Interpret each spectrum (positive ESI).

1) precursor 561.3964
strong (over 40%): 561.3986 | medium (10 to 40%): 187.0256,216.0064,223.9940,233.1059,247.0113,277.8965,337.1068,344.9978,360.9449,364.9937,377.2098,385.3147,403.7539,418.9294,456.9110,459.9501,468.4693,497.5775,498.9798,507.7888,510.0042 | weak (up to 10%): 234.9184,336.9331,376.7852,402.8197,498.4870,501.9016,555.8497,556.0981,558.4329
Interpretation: Tentative composition C28H58NaO9+. This ion alone may not settle the call. Some main peaks are unassigned, so the spectrum may be mixed. RT = 6.9 min

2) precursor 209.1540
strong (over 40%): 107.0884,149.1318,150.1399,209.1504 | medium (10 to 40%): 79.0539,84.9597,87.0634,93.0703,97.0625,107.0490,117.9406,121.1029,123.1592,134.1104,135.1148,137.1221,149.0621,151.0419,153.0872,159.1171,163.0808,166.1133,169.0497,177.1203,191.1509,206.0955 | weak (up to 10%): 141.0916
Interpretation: Precursor loses C2H4O2 to 149.1318. Formula: undetermined. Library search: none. RT = 5.4 min

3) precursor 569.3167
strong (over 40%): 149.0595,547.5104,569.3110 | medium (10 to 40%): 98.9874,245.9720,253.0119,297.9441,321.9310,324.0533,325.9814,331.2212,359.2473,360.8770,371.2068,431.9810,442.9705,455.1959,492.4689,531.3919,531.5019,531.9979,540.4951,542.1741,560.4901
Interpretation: Tentative composition C24H50NaO13+. This ion alone may not settle the call. Some main peaks are unassigned, so the spectrum may be mixed. RT = 2.9 min

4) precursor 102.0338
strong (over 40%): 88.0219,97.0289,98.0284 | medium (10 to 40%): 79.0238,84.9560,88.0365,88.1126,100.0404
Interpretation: Formula: undetermined. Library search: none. RT = 1.3 min

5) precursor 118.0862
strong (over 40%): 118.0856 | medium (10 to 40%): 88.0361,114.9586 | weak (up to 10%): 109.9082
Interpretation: Tentative composition C5H12NO2+. RT = 7.5 min

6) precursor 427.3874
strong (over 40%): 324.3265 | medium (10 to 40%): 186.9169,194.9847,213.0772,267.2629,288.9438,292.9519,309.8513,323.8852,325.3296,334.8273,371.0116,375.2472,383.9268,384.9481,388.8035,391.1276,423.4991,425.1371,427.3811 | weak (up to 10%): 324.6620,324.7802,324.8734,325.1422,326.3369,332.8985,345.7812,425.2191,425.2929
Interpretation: Composition C25H51N2O3+; not identified further. A better scan would help confirm this. Some main peaks are unassigned, so the spectrum may be mixed. RT = 6.6 min

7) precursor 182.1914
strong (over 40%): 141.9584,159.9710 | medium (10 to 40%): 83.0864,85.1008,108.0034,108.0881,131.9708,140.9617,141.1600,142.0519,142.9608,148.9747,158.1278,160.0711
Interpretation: Formula: undetermined. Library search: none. RT = 5.9 min

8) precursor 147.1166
strong (over 40%): 91.0530 [C7H7+],105.0699 [C8H9+],147.1154 [C11H15+ precursor] | medium (10 to 40%): 92.0592,106.9912,107.0756,129.0523 | weak (up to 10%): 91.8748,129.0794
Interpretation: Tentative composition C11H15+. Possibly formed in the source. Estimated probability 0.82. RT = 4.4 min

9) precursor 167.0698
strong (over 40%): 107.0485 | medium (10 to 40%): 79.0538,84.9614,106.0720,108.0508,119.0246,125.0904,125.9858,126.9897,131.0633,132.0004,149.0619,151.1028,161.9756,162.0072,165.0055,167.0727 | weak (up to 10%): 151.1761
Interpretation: Ion C9H11O3+, likely [M+H]+ of C9H10O3; structure open. Some main peaks are unassigned, so the spectrum may be mixed. RT = 4.5 min

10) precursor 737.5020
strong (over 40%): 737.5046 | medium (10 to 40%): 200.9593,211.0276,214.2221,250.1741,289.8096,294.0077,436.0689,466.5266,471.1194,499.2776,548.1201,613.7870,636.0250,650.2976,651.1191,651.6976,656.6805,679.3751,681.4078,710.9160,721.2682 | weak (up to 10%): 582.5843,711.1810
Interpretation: Tentative composition C36H74NaO13+. This ion alone may not settle the call. Some main peaks are unassigned, so the spectrum may be mixed. RT = 6.8 min

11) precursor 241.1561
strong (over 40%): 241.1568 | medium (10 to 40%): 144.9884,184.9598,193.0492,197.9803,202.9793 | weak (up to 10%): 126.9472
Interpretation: Composition C15H22NaO+; not identified further. This ion alone may not settle the call. Some main peaks are unassigned, so the spectrum may be mixed. RT = 6.2 min

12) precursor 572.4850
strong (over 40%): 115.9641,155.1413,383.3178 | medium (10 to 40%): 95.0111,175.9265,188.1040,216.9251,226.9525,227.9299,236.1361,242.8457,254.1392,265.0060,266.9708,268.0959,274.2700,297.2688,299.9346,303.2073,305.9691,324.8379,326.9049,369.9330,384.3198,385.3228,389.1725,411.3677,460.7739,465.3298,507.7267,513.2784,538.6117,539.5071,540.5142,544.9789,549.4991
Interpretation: Tentative composition C33H66NO6+. A better scan would help confirm this. Some main peaks are unassigned, so the spectrum may be mixed. RT = 7.7 min

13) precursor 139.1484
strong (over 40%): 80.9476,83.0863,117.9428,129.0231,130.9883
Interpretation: Tentative composition C10H19+. Some main peaks are unassigned, so the spectrum may be mixed. RT = 6.7 min

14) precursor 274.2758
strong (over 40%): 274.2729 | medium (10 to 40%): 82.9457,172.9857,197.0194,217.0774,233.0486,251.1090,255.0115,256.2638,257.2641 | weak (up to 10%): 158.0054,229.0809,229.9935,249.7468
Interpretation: Tentative composition C16H36NO2+. A better scan would help confirm this. RT = 4.8 min

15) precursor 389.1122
strong (over 40%): 223.0629,225.0434,281.0574 [C18H8F3+],299.0599 [C16H9F2N2O2+] | medium (10 to 40%): 107.9641,137.8353,149.0444,167.0553,168.0575,169.0361,190.9969,196.9411,207.0326,208.9909,210.0152,224.0654,227.0164,227.0405,265.0252,266.0716,267.0232,267.9981,268.9846,285.0064,287.9546,296.7376,297.0818,298.0802,298.1021,300.0649,301.0664,329.1515,337.3311,355.1484,356.0820,387.2363
Interpretation: [M+H-H2O]+ of C20H17F3N2O4; best candidate, uncertain: floctafenine, O=C(OCC(O)CO)c1ccccc1Nc1ccnc2c(C(F)(F)F)cccc12. Estimated probability 0.56. RT = 6.6 min.
Possible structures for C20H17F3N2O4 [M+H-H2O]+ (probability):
  floctafenine, O=C(OCC(O)CO)c1ccccc1Nc1ccnc2c(C(F)(F)F)cccc12 56%
  something else 44%

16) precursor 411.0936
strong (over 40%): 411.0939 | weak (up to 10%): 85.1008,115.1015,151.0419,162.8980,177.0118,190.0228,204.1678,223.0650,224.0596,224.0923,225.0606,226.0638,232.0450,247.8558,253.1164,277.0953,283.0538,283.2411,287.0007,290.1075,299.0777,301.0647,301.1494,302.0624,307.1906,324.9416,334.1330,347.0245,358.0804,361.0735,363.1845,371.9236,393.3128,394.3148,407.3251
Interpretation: Tentative composition C20H15F3N2NaO3+. This ion alone may not settle the call. RT = 6.6 min

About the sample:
Organism listed for the study: Homo sapiens
MS platform: maXis
Study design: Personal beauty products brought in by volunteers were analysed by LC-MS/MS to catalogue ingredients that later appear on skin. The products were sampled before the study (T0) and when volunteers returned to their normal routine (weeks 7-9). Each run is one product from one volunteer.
Material: personal beauty product
Method: UPLC-Q-TOF maXis positive mode
Study: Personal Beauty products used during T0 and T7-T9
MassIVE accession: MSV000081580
